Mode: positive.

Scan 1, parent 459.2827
56.0499 : 0.04; 60.0448 : 0.04; 70.0655 : 0.52 [C4H8N+]; 72.0811 : 0.77 [C4H10N+]; 74.0603 : 0.05 [C3H8NO+]; 84.0445 : 0.11 [C4H6NO+]; 84.0809 : 0.23 [C5H10N+]; 86.0965 : 1.00 [C5H12N+]; 88.0393 : 0.05 [C3H6NO2+]; 101.0708 : 0.04 [C4H9N2O+]; 102.0549 : 0.05 [C4H8NO2+]; 110.0713 : 0.06 [C5H8N3+]; 116.0707 : 0.14 [C5H10NO2+]; 120.0805 : 0.05 [C8H10N+]; 129.1024 : 0.22 [C6H13N2O+]; 130.0494 : 0.04 [C5H8NO3+]; 130.0859 : 0.14 [C6H12NO2+]; 136.0761 : 0.18 [C8H10NO+]; 143.1178 : 0.04 [C7H15N2O+]; 147.1131 : 0.04 [C6H15N2O2+]; 148.0604 : 0.16 [C5H10NO4+]; 173.1291 : 0.04; 183.1119 : 0.04; 185.1651 : 0.37 [C10H21N2O+]; 213.1601 : 0.23 [C11H21N2O2+]; 215.1396 : 0.05 [C10H19N2O3+]; 229.1547 : 0.13 [C11H21N2O3+]; 247.1290 : 0.28 [C10H19N2O5+]
Interpretation: Likely formula C21H38N4O7 ([M+H]+, ion C21H39N4O7+). A better scan would help confirm this. Confidence 0.82. Elutes at 2.1 min.

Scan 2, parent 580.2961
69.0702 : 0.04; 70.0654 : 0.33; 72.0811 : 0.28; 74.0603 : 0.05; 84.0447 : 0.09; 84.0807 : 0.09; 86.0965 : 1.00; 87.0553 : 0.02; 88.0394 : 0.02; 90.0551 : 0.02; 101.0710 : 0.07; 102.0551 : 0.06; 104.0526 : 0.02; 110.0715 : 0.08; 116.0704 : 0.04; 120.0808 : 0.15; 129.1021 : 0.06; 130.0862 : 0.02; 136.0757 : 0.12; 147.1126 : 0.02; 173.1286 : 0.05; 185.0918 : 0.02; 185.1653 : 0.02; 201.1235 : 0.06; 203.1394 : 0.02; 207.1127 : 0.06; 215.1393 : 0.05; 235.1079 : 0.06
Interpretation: By mass alone: 120.0808 C8H10N+, 102.0551 C4H8NO2+, 101.0710 C4H9N2O+, 86.0965 C5H12N+, 84.0807 C5H10N+, 84.0447 C4H6NO+, 72.0811 C4H10N+, 70.0654 C4H8N+. Commonly read as 86.0965 (leucine or isoleucine immonium), 70.0654 (proline immonium), though other structures fit. Formula: undetermined. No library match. Elutes at 3.2 min.

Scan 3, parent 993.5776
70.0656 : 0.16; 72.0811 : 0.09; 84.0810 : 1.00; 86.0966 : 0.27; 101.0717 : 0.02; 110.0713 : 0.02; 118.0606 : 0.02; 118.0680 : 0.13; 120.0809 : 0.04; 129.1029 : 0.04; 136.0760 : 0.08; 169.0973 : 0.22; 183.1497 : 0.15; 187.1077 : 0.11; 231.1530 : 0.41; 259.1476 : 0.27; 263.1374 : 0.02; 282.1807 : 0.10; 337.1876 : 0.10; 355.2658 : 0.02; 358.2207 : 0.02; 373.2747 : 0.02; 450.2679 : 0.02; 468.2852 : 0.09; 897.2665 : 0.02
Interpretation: By mass alone: 136.0760 C8H10NO+, 86.0966 C5H12N+, 84.0810 C5H10N+, 72.0811 C4H10N+, 70.0656 C4H8N+. Commonly read as 86.0966 (leucine or isoleucine immonium), 84.0810 (lysine or pipecolate immonium), 70.0656 (proline immonium), though other structures fit. Formula: undetermined. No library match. Elutes at 4.3 min.

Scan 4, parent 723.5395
55.0547 : 0.06 [C4H7+]; 67.0544 : 0.06 [C5H7+]; 81.0701 : 0.35 [C6H9+]; 95.0854 : 0.27 [C7H11+]; 105.0701 : 0.07 [C8H9+]; 107.0858 : 0.06 [C8H11+]; 109.1013 : 0.19 [C8H13+]; 121.1012 : 0.06 [C9H13+]; 123.1173 : 0.06 [C9H15+]; 133.1013 : 0.09 [C10H13+]; 135.1164 : 0.11 [C10H15+]; 145.1016 : 0.07 [C11H13+]; 147.1169 : 0.07 [C11H15+]; 149.1327 : 0.07 [C11H17+]; 159.1169 : 0.18 [C12H15+]; 161.1326 : 0.06 [C12H17+]; 173.1322 : 0.05 [C13H17+]; 187.1481 : 0.06 [C14H19+]; 243.2103 : 0.06 [C18H27+]; 261.2208 : 0.23 [C18H29O+]; 279.2318 : 1.00 [C18H31O2+]; 280.2352 : 0.09; 297.2422 : 0.41; 337.2517 : 0.09; 355.2630 : 0.58; 373.2744 : 0.20; 505.9510 : 0.06; 603.5684 : 0.06
Interpretation: Likely formula C39H77N2O6P ([M+Na]+, ion C39H77N2NaO6P+). Likely class: Sphingolipids. A better scan would help confirm this. Confidence 0.85. Elutes at 6.6 min.

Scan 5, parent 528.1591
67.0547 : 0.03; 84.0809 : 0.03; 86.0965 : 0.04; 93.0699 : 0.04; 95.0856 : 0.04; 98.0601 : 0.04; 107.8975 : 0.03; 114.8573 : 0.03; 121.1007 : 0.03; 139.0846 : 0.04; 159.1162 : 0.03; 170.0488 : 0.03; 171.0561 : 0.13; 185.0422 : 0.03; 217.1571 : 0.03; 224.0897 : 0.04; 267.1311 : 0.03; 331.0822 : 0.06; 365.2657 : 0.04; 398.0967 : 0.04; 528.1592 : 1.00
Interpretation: By mass alone: 159.1162 C12H15+, 121.1007 C9H13+, 95.0856 C7H11+, 93.0699 C7H9+, 86.0965 C5H12N+, 84.0809 C5H10N+, 67.0547 C5H7+. Commonly read as 86.0965 (leucine or isoleucine immonium), 84.0809 (lysine or pipecolate immonium), though other structures fit. Formula: undetermined. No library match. Elutes at 4.5 min.

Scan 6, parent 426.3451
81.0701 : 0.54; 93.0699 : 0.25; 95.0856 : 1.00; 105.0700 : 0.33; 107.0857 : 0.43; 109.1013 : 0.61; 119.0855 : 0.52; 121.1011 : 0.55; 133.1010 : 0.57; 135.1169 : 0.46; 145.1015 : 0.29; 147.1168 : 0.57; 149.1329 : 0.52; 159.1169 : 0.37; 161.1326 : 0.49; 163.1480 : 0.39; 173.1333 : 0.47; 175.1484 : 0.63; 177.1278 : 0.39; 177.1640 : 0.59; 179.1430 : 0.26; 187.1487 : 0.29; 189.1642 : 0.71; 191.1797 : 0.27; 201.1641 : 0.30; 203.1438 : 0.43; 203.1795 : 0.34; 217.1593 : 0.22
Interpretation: Best ion formula, uncertain: C29H45O2+. What was isolated is the M+1 isotope of that ion. Confidence 0.76. Elutes at 7.1 min.

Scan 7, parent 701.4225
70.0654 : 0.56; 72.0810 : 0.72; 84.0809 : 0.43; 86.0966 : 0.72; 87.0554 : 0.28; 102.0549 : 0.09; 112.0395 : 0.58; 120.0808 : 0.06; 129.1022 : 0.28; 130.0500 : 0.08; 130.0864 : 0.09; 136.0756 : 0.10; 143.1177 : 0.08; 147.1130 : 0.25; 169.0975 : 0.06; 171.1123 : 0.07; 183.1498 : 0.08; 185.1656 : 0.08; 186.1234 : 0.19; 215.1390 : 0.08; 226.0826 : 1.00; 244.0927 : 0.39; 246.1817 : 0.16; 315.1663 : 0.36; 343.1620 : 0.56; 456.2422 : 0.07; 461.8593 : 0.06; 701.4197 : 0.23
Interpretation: By mass alone: 147.1130 C6H15N2O2+, 130.0864 C6H12NO2+, 130.0500 C5H8NO3+, 120.0808 C8H10N+, 112.0395 C5H6NO2+, 102.0549 C4H8NO2+, 87.0554 C3H7N2O+, 86.0966 C5H12N+, 84.0809 C5H10N+, 72.0810 C4H10N+, 70.0654 C4H8N+. Commonly read as 86.0966 (leucine or isoleucine immonium), 84.0809 (lysine or pipecolate immonium), 70.0654 (proline immonium), though other structures fit. Formula: undetermined. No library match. Elutes at 2.5 min.

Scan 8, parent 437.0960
70.0655 : 0.11 [C4H8N+]; 71.0857 : 0.02; 72.0811 : 0.11 [C4H10N+]; 84.0808 : 0.12 [C5H10N+]; 86.0963 : 0.11; 110.0713 : 0.04; 112.9835 : 0.03; 116.0700 : 0.03; 120.0804 : 0.03; 130.0869 : 0.03; 149.0234 : 0.06 [C8H5O3+]; 230.0425 : 1.00 [C10H9NNaO4+]; 300.0372 : 0.03; 328.6713 : 0.03; 416.0075 : 0.03
Interpretation: Best ion formula, uncertain: C20H18N2NaO8+. Another ion of the same compound would help confirm this. Confidence 0.51. Elutes at 1.5 min.

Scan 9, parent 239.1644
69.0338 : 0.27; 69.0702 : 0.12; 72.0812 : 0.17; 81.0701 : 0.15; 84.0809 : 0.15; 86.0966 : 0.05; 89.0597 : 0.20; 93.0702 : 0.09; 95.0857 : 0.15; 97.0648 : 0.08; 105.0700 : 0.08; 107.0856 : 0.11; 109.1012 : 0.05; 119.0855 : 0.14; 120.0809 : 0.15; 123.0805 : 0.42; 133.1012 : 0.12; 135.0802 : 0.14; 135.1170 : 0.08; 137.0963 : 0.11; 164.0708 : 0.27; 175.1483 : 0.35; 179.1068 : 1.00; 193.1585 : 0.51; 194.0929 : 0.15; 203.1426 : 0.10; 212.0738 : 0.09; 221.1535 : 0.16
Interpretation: Losses from the precursor: H2O to 221.1535, CH2O2 to 193.1585, CH2O2 + H2O to 175.1483. By mass alone: 137.0963 C9H13O+, 135.1170 C10H15+, 133.1012 C10H13+, 119.0855 C9H11+, 107.0856 C8H11+, 105.0700 C8H9+, 95.0857 C7H11+, 93.0702 C7H9+, 89.0597 C4H9O2+, 81.0701 C6H9+, 72.0812 C4H10N+, 69.0702 C5H9+, 69.0338 C4H5O+. Commonly read as 89.0597 (polyethylene glycol unit), though other structures fit. Formula: undetermined. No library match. Elutes at 2.9 min.

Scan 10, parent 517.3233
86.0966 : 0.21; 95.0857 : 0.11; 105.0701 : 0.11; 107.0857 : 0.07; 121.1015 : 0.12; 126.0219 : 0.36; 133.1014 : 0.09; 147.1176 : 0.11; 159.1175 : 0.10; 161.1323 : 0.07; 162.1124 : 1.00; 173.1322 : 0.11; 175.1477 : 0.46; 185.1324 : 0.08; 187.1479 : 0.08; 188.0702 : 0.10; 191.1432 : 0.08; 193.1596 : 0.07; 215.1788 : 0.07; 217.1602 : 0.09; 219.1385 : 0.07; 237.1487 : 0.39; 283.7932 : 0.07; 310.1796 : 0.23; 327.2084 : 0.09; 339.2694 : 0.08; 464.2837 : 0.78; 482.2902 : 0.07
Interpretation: By mass alone: 173.1322 C13H17+, 161.1323 C12H17+, 159.1175 C12H15+, 147.1176 C11H15+, 133.1014 C10H13+, 121.1015 C9H13+, 107.0857 C8H11+, 105.0701 C8H9+, 95.0857 C7H11+, 86.0966 C5H12N+. Commonly read as 86.0966 (leucine or isoleucine immonium), though other structures fit. Formula: undetermined. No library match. Elutes at 4.6 min.

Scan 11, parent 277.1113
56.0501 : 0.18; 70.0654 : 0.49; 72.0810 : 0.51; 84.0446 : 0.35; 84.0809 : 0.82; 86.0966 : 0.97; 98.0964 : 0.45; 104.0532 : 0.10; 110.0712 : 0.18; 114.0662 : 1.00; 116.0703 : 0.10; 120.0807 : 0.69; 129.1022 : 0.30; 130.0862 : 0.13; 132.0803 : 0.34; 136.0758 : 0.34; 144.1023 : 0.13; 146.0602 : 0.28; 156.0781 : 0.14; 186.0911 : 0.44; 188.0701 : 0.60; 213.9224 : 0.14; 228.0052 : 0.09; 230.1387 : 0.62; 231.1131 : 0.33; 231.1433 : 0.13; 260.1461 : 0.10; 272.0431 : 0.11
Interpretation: Ranked ion formulas (unconfirmed): C13H17N4OS+ (score 0.57, explains 84%). The first would be C13H16N4OS as [M+H]+. Under C13H17N4OS+: main product ions: 186.0911 C12H12NO+, 146.0602 C9H8NO+, 136.0758 C8H10NO+, 132.0803 C9H10N+, 129.1022 C6H13N2O+, 120.0807 C8H10N+, 114.0662 C4H8N3O+, 110.0712 C5H8N3+, 104.0532 C4H10NS+, 98.0964 C6H12N+, 86.0966 C5H12N+, 84.0809 C5H10N+, 84.0446 C4H6NO+, 72.0810 C4H10N+, 70.0654 C4H8N+, 56.0501 C3H6N+. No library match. Elutes at 1.2 min.

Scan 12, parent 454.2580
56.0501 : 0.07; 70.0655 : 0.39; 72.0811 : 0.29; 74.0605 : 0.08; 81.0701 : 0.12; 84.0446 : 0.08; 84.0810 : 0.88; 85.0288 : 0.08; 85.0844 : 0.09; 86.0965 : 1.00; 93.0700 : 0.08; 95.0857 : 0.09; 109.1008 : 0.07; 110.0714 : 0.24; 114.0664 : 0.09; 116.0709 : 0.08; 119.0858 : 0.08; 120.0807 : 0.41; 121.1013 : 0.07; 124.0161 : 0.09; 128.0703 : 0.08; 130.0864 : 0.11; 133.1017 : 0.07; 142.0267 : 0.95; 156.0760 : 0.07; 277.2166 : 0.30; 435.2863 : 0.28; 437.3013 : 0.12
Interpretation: Ranked ion formulas (unconfirmed): C27H36NO5+ (score 0.53, explains 80%). Under C27H36NO5+: fragments: 277.2166 C18H29O2+, 133.1017 C10H13+, 130.0864 C6H12NO2+, 128.0703 C6H10NO2+, 121.1013 C9H13+, 120.0807 C8H10N+, 119.0858 C9H11+, 116.0709 C5H10NO2+, 109.1008 C8H13+, 95.0857 C7H11+, 93.0700 C7H9+, 86.0965 C5H12N+, 85.0288 C4H5O2+, 84.0810 C5H10N+, 84.0446 C4H6NO+, 81.0701 C6H9+, 74.0605 C3H8NO+, 72.0811 C4H10N+, 70.0655 C4H8N+, 56.0501 C3H6N+. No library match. Elutes at 3.8 min.

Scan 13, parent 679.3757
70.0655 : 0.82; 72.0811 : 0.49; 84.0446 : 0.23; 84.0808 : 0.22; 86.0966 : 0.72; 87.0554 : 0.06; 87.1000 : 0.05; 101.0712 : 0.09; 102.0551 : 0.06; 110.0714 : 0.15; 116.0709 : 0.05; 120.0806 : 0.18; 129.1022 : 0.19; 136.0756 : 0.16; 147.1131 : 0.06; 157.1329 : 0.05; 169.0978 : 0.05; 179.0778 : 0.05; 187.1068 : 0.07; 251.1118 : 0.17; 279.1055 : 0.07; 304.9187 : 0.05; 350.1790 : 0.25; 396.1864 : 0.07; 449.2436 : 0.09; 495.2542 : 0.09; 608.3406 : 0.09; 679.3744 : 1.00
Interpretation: By mass alone: 120.0806 C8H10N+, 116.0709 C5H10NO2+, 102.0551 C4H8NO2+, 101.0712 C4H9N2O+, 87.0554 C3H7N2O+, 86.0966 C5H12N+, 84.0808 C5H10N+, 84.0446 C4H6NO+, 72.0811 C4H10N+, 70.0655 C4H8N+. Commonly read as 120.0806 (phenylalanine immonium), 86.0966 (leucine or isoleucine immonium), 84.0808 (lysine or pipecolate immonium), though other structures fit. Formula: undetermined. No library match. Elutes at 2.7 min.

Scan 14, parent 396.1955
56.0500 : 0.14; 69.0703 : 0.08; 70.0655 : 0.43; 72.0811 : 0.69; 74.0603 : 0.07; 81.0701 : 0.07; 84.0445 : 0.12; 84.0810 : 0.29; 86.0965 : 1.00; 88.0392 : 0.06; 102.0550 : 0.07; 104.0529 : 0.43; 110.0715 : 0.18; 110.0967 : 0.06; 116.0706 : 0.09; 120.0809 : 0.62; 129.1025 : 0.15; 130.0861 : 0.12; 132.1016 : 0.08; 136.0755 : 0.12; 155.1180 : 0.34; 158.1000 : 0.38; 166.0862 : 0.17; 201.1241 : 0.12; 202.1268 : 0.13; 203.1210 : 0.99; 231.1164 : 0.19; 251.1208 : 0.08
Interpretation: By mass alone: 129.1025 C6H13N2O+, 120.0809 C8H10N+, 116.0706 C5H10NO2+, 110.0967 C7H12N+, 102.0550 C4H8NO2+, 88.0392 C3H6NO2+, 86.0965 C5H12N+, 84.0810 C5H10N+, 84.0445 C4H6NO+, 81.0701 C6H9+, 74.0603 C3H8NO+, 72.0811 C4H10N+, 70.0655 C4H8N+, 69.0703 C5H9+, 56.0500 C3H6N+. Commonly read as 120.0809 (phenylalanine immonium), 86.0965 (leucine or isoleucine immonium), 84.0810 (lysine or pipecolate immonium), though other structures fit. Ranked ion formulas (unconfirmed): C19H30N3O4S+ (score 0.17, explains 100%). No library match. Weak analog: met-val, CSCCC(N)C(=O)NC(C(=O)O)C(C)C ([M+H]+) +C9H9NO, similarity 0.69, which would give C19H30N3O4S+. Elutes at 3.0 min.

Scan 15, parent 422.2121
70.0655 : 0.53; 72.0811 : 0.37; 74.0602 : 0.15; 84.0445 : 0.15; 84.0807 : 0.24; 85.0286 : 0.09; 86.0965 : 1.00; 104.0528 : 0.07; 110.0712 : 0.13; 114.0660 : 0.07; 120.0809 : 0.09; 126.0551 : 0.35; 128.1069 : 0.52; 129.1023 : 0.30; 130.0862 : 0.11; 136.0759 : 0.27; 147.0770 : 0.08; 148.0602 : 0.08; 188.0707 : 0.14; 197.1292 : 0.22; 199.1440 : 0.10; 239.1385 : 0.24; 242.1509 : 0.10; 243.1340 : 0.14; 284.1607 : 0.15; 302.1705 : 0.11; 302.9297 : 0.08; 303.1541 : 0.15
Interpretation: By mass alone: 136.0759 C8H10NO+, 126.0551 C6H8NO2+, 120.0809 C8H10N+, 114.0660 C4H8N3O+, 110.0712 C5H8N3+, 86.0965 C5H12N+, 85.0286 C4H5O2+, 84.0807 C5H10N+, 84.0445 C4H6NO+, 74.0602 C3H8NO+, 72.0811 C4H10N+, 70.0655 C4H8N+. Commonly read as 136.0759 (tyrosine immonium), 86.0965 (leucine or isoleucine immonium), 84.0807 (lysine or pipecolate immonium), though other structures fit. Ranked ion formulas (unconfirmed): C17H32N3O9+ (score 0.10, explains 100%). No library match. Elutes at 0.9 min.

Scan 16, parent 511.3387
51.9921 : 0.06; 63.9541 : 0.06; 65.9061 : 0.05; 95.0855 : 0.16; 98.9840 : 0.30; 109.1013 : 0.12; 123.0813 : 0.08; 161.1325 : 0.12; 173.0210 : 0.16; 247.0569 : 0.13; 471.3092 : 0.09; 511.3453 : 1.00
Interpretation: By mass alone: 161.1325 C12H17+, 123.0813 C8H11O+, 109.1013 C8H13+, 95.0855 C7H11+. Ranked ion formulas (unconfirmed): C30H48NaO5+ (score 0.13, explains 87%). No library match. Elutes at 5.3 min.
